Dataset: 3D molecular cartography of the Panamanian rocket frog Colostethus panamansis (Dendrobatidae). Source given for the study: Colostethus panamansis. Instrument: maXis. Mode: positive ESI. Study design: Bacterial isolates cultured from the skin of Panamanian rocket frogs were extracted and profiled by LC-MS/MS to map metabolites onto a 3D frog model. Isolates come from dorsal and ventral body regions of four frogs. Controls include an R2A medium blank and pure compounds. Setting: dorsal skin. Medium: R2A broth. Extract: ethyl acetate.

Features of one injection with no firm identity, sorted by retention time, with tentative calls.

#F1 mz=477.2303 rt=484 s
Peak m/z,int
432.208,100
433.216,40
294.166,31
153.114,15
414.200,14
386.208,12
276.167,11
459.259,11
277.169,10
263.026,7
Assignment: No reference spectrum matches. No confident formula. Neutral losses: CH3NO to 432.208.

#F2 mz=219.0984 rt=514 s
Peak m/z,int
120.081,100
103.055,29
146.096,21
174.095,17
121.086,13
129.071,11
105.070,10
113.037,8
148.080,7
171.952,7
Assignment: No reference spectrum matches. Formula candidates: C8H15N2O5+, score 0.09.

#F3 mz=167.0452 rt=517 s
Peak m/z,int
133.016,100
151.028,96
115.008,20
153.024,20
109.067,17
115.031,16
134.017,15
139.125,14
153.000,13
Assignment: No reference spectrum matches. Formula candidates: C7H7N2O3+, score 0.55. The first would be C7H6N2O3 as [M+H]+.
